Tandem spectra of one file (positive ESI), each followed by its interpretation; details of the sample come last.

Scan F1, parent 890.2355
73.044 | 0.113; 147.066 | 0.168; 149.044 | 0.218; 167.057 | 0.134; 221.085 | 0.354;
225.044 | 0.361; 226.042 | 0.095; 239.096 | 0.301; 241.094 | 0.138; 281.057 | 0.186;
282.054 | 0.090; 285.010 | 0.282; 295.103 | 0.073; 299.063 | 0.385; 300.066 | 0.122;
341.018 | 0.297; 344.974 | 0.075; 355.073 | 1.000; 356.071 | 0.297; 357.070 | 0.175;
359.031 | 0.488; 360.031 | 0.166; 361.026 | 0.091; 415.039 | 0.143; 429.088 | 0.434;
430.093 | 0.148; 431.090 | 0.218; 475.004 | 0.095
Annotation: Reads as siloxane background ion. (p = 0.95). RT = 10.9 min

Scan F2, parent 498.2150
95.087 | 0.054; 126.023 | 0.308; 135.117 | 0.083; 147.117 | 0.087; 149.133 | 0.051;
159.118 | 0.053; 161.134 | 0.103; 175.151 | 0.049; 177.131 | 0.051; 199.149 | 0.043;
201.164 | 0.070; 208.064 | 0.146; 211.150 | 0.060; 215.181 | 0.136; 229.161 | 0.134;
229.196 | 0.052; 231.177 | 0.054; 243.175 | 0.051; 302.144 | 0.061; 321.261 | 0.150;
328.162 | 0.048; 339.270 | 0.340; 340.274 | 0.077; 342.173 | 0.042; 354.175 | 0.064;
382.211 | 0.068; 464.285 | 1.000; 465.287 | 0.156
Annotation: By mass alone: 161.134 C12H17+, 159.118 C12H15+, 95.087 C7H11+. No formula scored well. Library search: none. RT = 5.0 min

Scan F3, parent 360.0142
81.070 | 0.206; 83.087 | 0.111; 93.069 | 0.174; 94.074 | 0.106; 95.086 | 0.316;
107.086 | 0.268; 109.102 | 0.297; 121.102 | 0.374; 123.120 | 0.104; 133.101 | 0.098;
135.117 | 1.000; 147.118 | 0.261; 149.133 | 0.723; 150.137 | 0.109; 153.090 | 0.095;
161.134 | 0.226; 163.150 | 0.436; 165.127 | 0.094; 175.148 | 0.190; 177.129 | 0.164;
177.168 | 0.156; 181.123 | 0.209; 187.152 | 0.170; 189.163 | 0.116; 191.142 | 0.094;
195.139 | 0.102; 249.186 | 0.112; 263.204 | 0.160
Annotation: By mass alone: 149.133 C11H17+, 121.102 C9H13+, 109.102 C8H13+, 107.086 C8H11+, 83.087 C6H11+, 81.070 C6H9+. No formula scored well. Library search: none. RT = 6.9 min

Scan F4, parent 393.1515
70.065 | 0.058 = C4H8N+; 72.081 | 0.054 = C4H10N+; 86.096 | 0.113 = C5H12N+; 116.072 | 0.055 = C5H10NO2+; 120.082 | 0.081 = C8H10N+;
129.103 | 0.042 = C6H13N2O+; 141.101 | 0.035; 173.094 | 0.045 = C7H13N2O3+; 185.166 | 0.037; 195.152 | 0.038;
204.086 | 0.086; 216.088 | 1.000; 217.093 | 0.091; 228.127 | 0.032; 230.103 | 0.126;
231.111 | 0.055 = C8H15N4O4+; 240.089 | 0.429; 241.092 | 0.077; 246.101 | 0.118 = C11H12N5O2+; 251.146 | 0.035;
258.095 | 0.054; 268.083 | 0.071; 272.115 | 0.087; 300.109 | 0.522 = C14H14N5O3+; 301.109 | 0.119;
315.122 | 0.042 = C14H15N6O3+; 375.141 | 0.040; 393.152 | 0.069 = precursor
Annotation: [M+H]+ of C16H20N6O6; best candidate, uncertain: COC(=O)NC(C(=O)OC)C(O)Cc1c(C)nc2n(C)c3nc[nH]c3c(=O)n12. (p = 0.64). RT = 2.8 min.
Possible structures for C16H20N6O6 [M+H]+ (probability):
COC(=O)NC(C(=O)OC)C(O)Cc1c(C)nc2n(C)c3nc[nH]c3c(=O)n12, p=0.64
COC(=O)NC(CC(O)c1c(C)nc2n(C)c3nc[nH]c3c(=O)n12)C(=O)OC (in silico), p=0.03
something else, p=0.33

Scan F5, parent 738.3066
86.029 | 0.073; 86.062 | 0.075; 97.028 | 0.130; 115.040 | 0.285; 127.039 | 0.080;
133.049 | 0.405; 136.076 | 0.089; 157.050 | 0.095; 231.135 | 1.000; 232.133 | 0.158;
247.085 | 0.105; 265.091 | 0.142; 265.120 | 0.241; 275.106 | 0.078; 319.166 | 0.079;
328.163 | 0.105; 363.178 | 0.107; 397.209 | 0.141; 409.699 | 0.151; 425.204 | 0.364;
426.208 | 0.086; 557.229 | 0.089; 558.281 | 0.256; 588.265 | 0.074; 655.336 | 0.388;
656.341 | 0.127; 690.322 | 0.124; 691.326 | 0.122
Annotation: By mass alone: 86.062 C4H8NO+. No formula scored well. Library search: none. RT = 2.6 min

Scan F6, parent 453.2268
70.066 | 0.056 = C4H8N+; 85.028 | 0.434 = C4H5O2+; 86.096 | 0.118 = C5H12N+; 116.070 | 0.069 = C5H10NO2+; 120.081 | 0.092 = C8H10N+;
121.101 | 0.142 = C9H13+; 126.022 | 0.719 = C2H8NO3S+; 129.104 | 0.064 = C6H13N2O+; 136.074 | 0.053; 139.111 | 0.368 = C9H15O+;
140.114 | 0.052; 144.102 | 0.173 = C7H14NO2+; 185.117 | 0.308 = C10H17O3+; 185.166 | 0.116 = C10H21N2O+; 186.124 | 0.051;
203.128 | 0.246 = C10H19O4+; 228.160 | 0.068 = C12H22NO3+; 241.144 | 0.161 = C13H21O4+; 255.145 | 0.125; 269.139 | 0.144 = C14H21O5+;
272.171 | 0.066 = C14H26NO2S+; 274.111 | 0.278 = C12H20NO4S+; 287.145 | 0.070; 292.124 | 0.167 = C12H22NO5S+; 327.230 | 0.099 = C17H31N2O4+;
328.212 | 1.000 = C17H30NO5+; 329.216 | 0.239; 453.226 | 0.985 = precursor
Annotation: Likely formula C19H36N2O8S ([M+H]+, ion C19H37N2O8S+). (p = 0.88). RT = 3.0 min.
Possible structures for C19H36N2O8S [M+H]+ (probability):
C[N+](C)(C)CC(CC(=O)[O-])OC(=O)CCCCCCCCC(=O)NCCS(=O)(=O)O (in silico), p=0.21
something else, p=0.79

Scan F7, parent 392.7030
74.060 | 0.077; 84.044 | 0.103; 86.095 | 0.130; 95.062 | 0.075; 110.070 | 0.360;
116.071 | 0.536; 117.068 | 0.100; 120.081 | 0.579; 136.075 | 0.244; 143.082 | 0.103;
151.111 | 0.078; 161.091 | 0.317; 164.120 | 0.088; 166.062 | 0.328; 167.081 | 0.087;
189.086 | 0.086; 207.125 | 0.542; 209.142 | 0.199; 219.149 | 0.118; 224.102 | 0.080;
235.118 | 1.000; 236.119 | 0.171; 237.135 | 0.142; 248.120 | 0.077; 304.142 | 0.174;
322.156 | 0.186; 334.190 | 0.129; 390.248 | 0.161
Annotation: By mass alone: 116.071 C5H10NO2+, 95.062 C5H7N2+, 86.095 C5H12N+, 74.060 C3H8NO+. No formula scored well. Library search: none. RT = 3.0 min

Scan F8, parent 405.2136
70.066 | 0.034; 72.080 | 0.085 = C4H10N+; 74.059 | 0.034; 86.098 | 0.030; 118.065 | 0.022;
128.106 | 0.113; 130.063 | 0.034; 132.080 | 0.031; 138.092 | 0.041 = C8H12NO+; 144.081 | 0.061 = C10H10N+;
146.061 | 0.149 = C9H8NO+; 147.061 | 0.021; 148.004 | 0.020; 159.092 | 0.151 = C10H11N2+; 173.129 | 0.214 = C8H17N2O2+;
187.087 | 0.030; 188.071 | 1.000 = C11H10NO2+; 189.073 | 0.142; 201.123 | 0.057 = C9H17N2O3+; 205.098 | 0.406 = C11H13N2O2+;
206.101 | 0.053; 217.096 | 0.020; 225.099 | 0.030; 245.089 | 0.036; 288.139 | 0.040;
306.145 | 0.247 = C15H20N3O4+; 307.148 | 0.054
Annotation: [M+H]+ of C20H28N4O5; probably CC(C)C(N)C(=O)NC(C(=O)NC(Cc1c[nH]c2ccccc12)C(=O)O)C(C)O or a near isomer. Class: Polypeptides. (p = 0.73). RT = 3.0 min.
Possible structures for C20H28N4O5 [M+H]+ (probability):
CC(C)C(N)C(=O)NC(C(=O)NC(Cc1c[nH]c2ccccc12)C(=O)O)C(C)O, p=0.73
something else, p=0.27

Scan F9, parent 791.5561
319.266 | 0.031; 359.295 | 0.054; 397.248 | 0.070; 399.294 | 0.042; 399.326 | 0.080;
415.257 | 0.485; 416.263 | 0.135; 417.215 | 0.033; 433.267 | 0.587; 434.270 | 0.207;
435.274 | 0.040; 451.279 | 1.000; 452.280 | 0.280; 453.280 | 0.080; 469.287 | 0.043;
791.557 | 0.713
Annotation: Ion formula probably C48H80KO6+. This ion alone may not settle the call. RT = 6.9 min

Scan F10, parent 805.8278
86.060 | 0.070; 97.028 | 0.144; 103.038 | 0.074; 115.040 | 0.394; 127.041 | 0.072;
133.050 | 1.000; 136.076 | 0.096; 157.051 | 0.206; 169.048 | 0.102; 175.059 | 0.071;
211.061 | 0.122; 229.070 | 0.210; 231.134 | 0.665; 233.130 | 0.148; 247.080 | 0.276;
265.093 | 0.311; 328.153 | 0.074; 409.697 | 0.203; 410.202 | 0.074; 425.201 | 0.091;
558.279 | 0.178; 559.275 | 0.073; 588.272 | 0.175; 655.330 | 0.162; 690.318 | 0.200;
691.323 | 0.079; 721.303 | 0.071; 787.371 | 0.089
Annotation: By mass alone: 115.040 C5H7O3+, 103.038 C4H7O3+, 86.060 C4H8NO+. No formula scored well. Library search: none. RT = 2.5 min

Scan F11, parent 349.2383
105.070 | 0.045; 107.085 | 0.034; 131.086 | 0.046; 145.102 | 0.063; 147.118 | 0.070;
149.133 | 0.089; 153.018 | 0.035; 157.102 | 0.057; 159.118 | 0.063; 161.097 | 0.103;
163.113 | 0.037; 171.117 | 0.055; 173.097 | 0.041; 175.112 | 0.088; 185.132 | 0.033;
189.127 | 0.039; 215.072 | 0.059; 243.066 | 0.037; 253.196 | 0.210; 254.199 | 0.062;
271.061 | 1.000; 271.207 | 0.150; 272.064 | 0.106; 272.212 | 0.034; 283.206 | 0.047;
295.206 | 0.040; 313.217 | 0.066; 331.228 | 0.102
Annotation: Likely formula C21H32O4 ([M+H]+, ion C21H33O4+). Much of the strong signal is not assigned to this ion. RT = 3.7 min

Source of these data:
Organism or sample type: Acinonyx jubatus
Instrument: maXis
Sample: treatment: diet transition phase 3; method: C18 UHPLC, maXis Q-TOF, positive mode; material: feces; extract: 50% methanol
Data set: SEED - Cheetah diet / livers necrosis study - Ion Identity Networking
Tags: cheetah, liver, diet, food, fecal
Repository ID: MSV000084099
